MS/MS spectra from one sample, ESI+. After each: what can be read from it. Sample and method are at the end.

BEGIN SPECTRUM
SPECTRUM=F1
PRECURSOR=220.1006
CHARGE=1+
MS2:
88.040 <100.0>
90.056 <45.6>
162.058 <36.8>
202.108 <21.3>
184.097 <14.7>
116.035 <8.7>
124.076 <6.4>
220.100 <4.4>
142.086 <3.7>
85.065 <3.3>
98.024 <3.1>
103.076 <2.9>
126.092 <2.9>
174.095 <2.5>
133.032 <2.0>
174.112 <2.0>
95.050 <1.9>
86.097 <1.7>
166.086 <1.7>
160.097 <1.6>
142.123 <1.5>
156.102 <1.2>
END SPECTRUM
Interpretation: Ion C9H18NO3S+, likely [M+H]+ of C9H17NO3S; structure open. Class: Carboxylic acids and derivatives. RT 0.4 min.
Ranked candidates for C9H17NO3S [M+H]+: 0.17 CSCCC(NCCC(C)=O)C(=O)O (in silico); 0.13 CC(=O)CC(C)NC(CCS)C(=O)O; 0.70 something else
Annotated peaks: 220.100: C9H18NO3S+ precursor; 184.097: C9H14NO3+; 162.058: C6H12NO2S+; 124.076: C7H10NO+; 116.035: C4H6NO3+; 90.056: C3H8NO2+; 88.040: C3H6NO2+

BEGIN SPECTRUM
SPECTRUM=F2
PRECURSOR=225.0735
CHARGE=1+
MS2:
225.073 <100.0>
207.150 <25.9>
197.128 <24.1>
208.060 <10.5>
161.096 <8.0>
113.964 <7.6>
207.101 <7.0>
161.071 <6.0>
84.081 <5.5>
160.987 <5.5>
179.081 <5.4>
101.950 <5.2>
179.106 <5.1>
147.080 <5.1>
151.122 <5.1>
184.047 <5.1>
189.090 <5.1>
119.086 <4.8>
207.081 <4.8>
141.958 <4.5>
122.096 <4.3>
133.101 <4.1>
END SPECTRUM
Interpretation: No confident match or formula. RT 0.4 min.

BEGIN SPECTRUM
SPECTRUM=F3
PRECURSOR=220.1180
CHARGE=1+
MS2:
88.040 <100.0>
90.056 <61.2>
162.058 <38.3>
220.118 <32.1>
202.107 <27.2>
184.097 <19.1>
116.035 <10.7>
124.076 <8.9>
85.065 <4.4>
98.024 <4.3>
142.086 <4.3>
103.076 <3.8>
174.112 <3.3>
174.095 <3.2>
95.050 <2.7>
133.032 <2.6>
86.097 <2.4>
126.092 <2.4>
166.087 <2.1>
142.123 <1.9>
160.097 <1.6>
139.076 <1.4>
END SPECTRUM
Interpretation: Tentatively pantothenic acid, CC(C)(CO)C(O)C(=O)NCCC(=O)O (C9H17NO5, [M+H]+). Class: Organooxygen compounds. RT 0.4 min.
Ranked candidates for C9H17NO5 [M+H]+: 0.65 pantothenic acid, CC(C)(CO)C(O)C(=O)NCCC(=O)O; 0.35 something else
Annotated peaks: 220.118: C9H18NO5+ precursor; 202.107: C9H16NO4+; 184.097: C9H14NO3+; 142.086: C7H12NO2+; 124.076: C7H10NO+; 116.035: C4H6NO3+; 98.024: C4H4NO2+; 90.056: C3H8NO2+; 88.040: C3H6NO2+; 85.065: C5H9O+

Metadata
Organism: Mus musculus
Mass spectrometer: Q Exactive
Study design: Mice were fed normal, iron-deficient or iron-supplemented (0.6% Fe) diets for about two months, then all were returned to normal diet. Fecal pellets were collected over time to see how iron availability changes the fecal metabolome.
Sample metadata: time: day 75; treatment: iron-supplemented diet (0.6% Fe); material: feces; diet phase: returned to normal diet; method: C18 reverse phase, ESI positive, Q Exactive, microflow; extract: methanol-water (4:1); health: healthy
Title: 09182020 Mouse diet study microflow
